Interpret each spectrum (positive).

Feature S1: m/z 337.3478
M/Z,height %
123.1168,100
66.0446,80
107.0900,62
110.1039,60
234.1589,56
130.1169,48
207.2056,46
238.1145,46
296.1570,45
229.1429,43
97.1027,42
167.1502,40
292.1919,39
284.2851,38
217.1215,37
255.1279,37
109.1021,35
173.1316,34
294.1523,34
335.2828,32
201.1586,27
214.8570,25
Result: Small ions: 123.1168 C9H15+, 109.1021 C8H13+. RT 565 s.

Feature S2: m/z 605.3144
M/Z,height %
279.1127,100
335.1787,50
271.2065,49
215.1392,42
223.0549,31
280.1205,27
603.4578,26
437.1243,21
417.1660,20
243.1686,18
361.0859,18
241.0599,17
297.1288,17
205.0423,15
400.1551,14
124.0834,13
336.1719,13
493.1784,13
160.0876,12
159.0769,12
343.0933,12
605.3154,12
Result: [M+H]+ of C33H50O6P2; best candidate, uncertain: Bis (2,4-di-tert-butylphenyl) pentaerythritol diphosphite, CC(C)(C)c1ccc(OP2OCC3(CO2)COP(Oc2ccc(C(C)(C)C)cc2C(C)(C)C)OC3)c(C(C)(C)C)c1. Likely class: Benzene and substituted derivatives. RT 609 s.
Possible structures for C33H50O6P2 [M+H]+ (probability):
Bis (2,4-di-tert-butylphenyl) pentaerythritol diphosphite, CC(C)(C)c1ccc(OP2OCC3(CO2)COP(Oc2ccc(C(C)(C)C)cc2C(C)(C)C)OC3)c(C(C)(C)C)c1 54%
CC(C)(C)c1ccc(C(C)(C)C)c(OP2OCC3(CO2)COP(Oc2cc(C(C)(C)C)ccc2C(C)(C)C)OC3)c1 5%
CC(C)(C)c1cccc(C(C)(C)C)c1OP1OCC2(CO1)COP(Oc1c(C(C)(C)C)cccc1C(C)(C)C)OC2 3%
CC(C)(C)c1ccc(OP2COC3(CO2)COP(Oc2ccc(C(C)(C)C)cc2C(C)(C)C)OC3)c(C(C)(C)C)c1 3%
other 35%
Peak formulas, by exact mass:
160.0876 C11H12O+•
271.2065 C19H27O+
280.1205 C15H21O3P+•
297.1288 C22H17O+
335.1787 C19H28O3P+
336.1719 C22H24O3+•
400.1551 C19H30O5P2+•
437.1243 C21H27O6P2+
605.3154 precursor

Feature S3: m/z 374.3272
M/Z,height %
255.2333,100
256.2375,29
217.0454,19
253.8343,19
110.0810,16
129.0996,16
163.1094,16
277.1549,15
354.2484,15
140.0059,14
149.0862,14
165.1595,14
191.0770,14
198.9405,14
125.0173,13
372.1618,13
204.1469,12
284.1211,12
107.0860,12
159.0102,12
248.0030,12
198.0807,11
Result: Ion formula probably C21H44NO4+. Much of the strong signal is not assigned to this ion. RT 362 s.

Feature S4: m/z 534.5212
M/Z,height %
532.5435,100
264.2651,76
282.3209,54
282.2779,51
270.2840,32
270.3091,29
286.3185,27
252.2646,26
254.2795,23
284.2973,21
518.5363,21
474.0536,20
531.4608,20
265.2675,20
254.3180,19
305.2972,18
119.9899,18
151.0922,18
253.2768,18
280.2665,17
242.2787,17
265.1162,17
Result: Ion formula probably C35H68NO2+. A better scan would help confirm this. Much of the strong signal is not assigned to this ion. RT 691 s.

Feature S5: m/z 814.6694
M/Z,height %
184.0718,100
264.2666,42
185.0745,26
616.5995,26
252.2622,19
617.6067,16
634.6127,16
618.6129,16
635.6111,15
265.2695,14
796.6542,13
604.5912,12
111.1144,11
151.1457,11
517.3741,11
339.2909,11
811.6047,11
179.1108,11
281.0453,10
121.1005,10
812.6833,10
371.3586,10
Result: Ion formula probably C47H93NO7P+. RT 639 s.
Peak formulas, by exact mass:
121.1005 C9H13+
184.0718 C9H12O4+•
264.2666 C18H34N+
616.5995 C41H78NO2+
634.6127 C41H80NO3+
635.6111 C45H79O+
796.6542 C47H91NO6P+ (loss of H2O)

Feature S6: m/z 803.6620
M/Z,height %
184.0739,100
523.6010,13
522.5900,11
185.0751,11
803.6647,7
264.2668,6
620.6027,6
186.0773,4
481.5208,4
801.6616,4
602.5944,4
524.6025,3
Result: Tentatively the lipid SM 40:1;O3 (C45H91N2O7P, [M+H]+). RT 577 s.
Peak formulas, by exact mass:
184.0739 C5H15NO4P+
264.2668 C18H34N+

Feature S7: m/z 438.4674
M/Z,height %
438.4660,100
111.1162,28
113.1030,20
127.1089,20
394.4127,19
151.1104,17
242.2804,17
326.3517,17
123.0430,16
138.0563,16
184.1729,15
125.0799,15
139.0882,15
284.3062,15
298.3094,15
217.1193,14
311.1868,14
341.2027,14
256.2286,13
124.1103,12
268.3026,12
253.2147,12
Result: Ion formula probably C29H60NO+. Much of the strong signal is not assigned to this ion. RT 755 s.

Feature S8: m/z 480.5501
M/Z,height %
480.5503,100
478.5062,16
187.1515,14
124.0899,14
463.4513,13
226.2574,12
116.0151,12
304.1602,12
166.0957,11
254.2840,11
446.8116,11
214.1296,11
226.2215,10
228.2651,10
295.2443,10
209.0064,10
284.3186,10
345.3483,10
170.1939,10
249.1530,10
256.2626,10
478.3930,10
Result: Ion formula probably C33H70N+. Much of the strong signal is not assigned to this ion. RT 733 s.

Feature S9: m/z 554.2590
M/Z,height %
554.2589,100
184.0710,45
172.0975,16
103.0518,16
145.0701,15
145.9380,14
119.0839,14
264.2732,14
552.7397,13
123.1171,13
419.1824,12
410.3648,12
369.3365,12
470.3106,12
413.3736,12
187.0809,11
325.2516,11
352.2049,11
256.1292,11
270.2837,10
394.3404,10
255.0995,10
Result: Small ions: 172.0975 C8H14NO3+, 123.1171 C9H15+. RT 473 s.

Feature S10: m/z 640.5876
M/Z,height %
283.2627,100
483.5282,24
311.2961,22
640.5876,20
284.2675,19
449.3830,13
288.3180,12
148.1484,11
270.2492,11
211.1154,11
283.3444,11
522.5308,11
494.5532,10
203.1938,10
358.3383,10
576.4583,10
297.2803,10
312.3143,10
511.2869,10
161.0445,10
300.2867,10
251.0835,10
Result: Ion formula probably C39H78NO5+. RT 680 s.

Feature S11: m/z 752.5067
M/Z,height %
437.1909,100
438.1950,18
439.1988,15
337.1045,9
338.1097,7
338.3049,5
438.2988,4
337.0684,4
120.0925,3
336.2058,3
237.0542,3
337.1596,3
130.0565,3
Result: Tentative formulas, best first: C38H75NO11P+, score 0.11. RT 348 s.

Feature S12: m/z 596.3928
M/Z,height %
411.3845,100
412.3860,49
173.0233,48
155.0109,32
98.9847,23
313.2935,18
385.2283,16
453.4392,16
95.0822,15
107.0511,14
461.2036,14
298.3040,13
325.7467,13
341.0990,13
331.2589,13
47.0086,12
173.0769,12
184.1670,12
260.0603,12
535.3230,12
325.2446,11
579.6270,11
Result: Tentatively the lipid PS O-23:0 (C29H58NO9P, [M+H]+). RT 518 s.

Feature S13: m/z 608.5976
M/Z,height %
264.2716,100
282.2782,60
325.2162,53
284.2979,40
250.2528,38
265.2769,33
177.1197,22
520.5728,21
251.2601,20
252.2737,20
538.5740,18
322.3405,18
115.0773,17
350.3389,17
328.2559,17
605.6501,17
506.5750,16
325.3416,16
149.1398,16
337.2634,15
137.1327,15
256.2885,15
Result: Ion formula probably C39H78NO3+. Much of the strong signal is not assigned to this ion. RT 695 s.

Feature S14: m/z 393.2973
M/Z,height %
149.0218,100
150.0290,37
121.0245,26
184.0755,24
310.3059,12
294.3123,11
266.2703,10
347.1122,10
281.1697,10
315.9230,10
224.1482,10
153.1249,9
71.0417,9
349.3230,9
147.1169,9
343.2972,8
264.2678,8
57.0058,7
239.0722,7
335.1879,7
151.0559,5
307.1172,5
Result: Ion C22H42NaO4+, likely [M+Na]+ of C22H42O4; structure open. A better scan would help confirm this. RT 539 s.
Possible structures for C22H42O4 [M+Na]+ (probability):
Dioctyl adipate, CCCCCCCCOC(=O)CCCCC(=O)OCCCCCCCC 16%
other 84%
Peak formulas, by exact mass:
147.1169 C11H15+
153.1249 C8H18NaO+

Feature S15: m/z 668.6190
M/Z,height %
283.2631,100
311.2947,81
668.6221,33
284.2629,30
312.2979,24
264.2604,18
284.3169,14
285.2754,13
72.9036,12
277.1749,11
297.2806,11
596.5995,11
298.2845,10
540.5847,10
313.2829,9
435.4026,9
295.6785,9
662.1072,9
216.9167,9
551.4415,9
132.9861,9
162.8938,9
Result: Ion formula probably C41H82NO5+. RT 719 s.
Peak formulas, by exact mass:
283.2631 C18H35O2+
311.2947 C20H39O2+
596.5995 C38H78NO3+ (loss of C3H4O2)
668.6221 precursor

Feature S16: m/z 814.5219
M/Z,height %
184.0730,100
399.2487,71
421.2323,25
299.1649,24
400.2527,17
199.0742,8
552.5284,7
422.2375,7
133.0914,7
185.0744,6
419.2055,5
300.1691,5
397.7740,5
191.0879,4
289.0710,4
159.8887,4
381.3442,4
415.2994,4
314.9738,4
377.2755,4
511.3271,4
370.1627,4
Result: Ion formula probably C43H77NO11P+. RT 387 s.
Peak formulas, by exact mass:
184.0730 C5H15NO4P+
199.0742 C13H11O2+
289.0710 C15H13O6+
299.1649 C19H23O3+
399.2487 C18H40O7P+
421.2323 C20H38O7P+

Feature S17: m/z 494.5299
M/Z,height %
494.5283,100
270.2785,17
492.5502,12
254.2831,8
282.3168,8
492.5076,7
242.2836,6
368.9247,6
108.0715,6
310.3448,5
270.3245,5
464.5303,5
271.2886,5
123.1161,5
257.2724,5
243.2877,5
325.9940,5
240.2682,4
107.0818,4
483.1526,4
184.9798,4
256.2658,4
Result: Ion formula probably C33H68NO+. RT 643 s.

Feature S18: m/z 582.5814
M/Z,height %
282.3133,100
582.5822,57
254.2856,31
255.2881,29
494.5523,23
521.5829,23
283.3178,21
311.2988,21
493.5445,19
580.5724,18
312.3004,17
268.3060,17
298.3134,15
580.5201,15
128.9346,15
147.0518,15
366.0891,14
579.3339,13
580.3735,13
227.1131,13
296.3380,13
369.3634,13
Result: Ion formula probably C37H76NO3+. Much of the strong signal is not assigned to this ion. RT 712 s.

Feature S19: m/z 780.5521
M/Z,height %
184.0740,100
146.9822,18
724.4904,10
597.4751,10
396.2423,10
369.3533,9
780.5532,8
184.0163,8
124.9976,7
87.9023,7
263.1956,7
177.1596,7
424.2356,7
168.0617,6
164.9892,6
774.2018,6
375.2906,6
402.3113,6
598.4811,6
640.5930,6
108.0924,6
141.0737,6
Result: Ion C44H79NO8P+, likely [M+H]+ of C44H78NO8P; structure open. RT 494 s.
Peak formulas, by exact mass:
184.0163 C7H7NO3P+
184.0740 C5H15NO4P+
369.3533 C27H45+
375.2906 C24H39O3+
402.3113 C22H45NO3P+
724.4904 C40H71NO8P+ (loss of C4H8)
780.5532 precursor

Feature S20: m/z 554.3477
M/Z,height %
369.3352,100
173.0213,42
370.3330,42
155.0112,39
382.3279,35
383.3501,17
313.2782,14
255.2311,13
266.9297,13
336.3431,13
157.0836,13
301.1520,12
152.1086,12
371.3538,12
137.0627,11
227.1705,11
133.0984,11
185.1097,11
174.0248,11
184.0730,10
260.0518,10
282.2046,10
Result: Ion formula probably C26H53NO9P+. A better scan would help confirm this. RT 439 s.
Peak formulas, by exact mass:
155.0112 C3H8O5P+
173.0213 C3H10O6P+
184.0730 C5H15NO4P+
255.2311 C16H31O2+
260.0518 C6H15NO8P+
282.2046 C16H28NO3+
301.1520 C14H23NO6+•
369.3352 C23H45O3+
370.3330 C22H44NO3+
371.3538 C23H47O3+
383.3501 C24H47O3+

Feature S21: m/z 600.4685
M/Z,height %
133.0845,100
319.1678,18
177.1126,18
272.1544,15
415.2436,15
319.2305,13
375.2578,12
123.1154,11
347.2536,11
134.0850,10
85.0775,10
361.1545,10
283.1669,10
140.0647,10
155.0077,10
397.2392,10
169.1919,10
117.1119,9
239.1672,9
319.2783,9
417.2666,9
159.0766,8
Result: The ion is C30H66NO10+. A better scan would help confirm this. RT 406 s.

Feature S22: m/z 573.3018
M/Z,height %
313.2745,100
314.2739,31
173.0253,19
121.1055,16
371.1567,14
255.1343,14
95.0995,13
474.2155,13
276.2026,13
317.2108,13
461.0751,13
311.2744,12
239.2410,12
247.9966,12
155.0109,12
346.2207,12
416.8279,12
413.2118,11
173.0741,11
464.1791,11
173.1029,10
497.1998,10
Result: Tentatively the lipid LPI 16:0 (C25H49O12P, [M+H]+). RT 355 s.

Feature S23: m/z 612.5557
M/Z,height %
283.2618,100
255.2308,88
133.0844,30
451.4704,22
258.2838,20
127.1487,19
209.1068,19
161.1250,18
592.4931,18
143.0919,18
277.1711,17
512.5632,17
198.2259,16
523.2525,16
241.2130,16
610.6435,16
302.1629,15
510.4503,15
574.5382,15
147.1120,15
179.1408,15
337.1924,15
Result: Ion formula probably C37H74NO5+. Much of the strong signal is not assigned to this ion. RT 612 s.

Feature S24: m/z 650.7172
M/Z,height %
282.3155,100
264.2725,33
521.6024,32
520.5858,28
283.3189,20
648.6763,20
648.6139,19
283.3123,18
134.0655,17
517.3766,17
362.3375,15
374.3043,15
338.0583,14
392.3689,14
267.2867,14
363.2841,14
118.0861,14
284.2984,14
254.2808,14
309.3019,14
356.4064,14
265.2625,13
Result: Ion formula probably C44H92NO+. Much of the strong signal is not assigned to this ion. RT 741 s.

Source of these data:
Study organism: Pseudomonas aeruginosa group
Mass spectrometer: maXis
Health: cystic fibrosis
Material: sputum culture in artificial CF medium
Setting: pH 5.5
Project: WinCF pH Experiments
Keywords: cystic fibrosis
Repository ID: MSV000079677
